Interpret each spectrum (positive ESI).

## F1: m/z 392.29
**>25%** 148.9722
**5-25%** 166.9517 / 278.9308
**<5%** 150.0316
Likely siloxane background ion. A better scan would help confirm this. RT 0.1 min.

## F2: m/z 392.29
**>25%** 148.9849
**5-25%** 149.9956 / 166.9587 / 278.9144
Likely siloxane background ion. A better scan would help confirm this. RT 2.3 min.

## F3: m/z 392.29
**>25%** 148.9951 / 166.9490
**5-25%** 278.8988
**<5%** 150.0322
Likely siloxane background ion. A better scan would help confirm this. RT 0.2 min.

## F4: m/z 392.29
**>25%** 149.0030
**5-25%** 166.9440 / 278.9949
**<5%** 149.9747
Likely siloxane background ion. A better scan would help confirm this. RT 0.2 min.

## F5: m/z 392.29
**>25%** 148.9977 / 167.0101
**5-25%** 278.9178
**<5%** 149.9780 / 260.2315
Likely siloxane background ion. A better scan would help confirm this. RT 0.1 min.

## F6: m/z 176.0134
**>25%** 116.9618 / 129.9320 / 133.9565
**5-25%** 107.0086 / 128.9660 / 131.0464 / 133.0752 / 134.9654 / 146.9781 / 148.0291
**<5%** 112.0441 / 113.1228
Likely inorganic or metal-containing ion. RT 1.2 min.

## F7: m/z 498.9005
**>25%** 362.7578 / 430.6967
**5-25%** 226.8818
Likely inorganic or metal-containing ion. RT 1.4 min.

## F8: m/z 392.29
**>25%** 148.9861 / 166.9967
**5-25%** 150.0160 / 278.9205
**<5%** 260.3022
Likely siloxane background ion. A better scan would help confirm this. RT 0.2 min.

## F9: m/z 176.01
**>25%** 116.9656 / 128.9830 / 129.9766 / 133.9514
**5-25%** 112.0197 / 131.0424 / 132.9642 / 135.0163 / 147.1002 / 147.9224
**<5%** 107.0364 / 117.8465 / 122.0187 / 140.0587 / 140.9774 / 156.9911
Likely inorganic or metal-containing ion. RT 1.2 min.

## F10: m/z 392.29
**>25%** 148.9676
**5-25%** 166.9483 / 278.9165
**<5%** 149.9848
Likely siloxane background ion. A better scan would help confirm this. RT 0.1 min.

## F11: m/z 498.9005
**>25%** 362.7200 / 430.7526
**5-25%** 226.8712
Likely inorganic or metal-containing ion. RT 1.4 min.

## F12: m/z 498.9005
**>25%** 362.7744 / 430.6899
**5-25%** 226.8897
Likely inorganic or metal-containing ion. RT 1.3 min.

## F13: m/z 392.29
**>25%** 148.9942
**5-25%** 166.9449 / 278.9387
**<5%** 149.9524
Likely siloxane background ion. A better scan would help confirm this. RT 0.2 min.

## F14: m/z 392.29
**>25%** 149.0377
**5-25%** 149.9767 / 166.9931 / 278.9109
Likely siloxane background ion. A better scan would help confirm this. RT 0.2 min.

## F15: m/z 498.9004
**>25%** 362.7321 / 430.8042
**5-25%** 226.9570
Likely inorganic or metal-containing ion. RT 1.4 min.

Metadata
Organism or sample type: Thalassiosira pseudonana
Mass spectrometer: Thermo Scientific LTQ FT Ultra
Method: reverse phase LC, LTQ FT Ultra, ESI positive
Extract: 90:10 water:acetonitrile
Title: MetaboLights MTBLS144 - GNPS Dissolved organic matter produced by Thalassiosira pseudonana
Keywords: Thalassiosira pseudonana
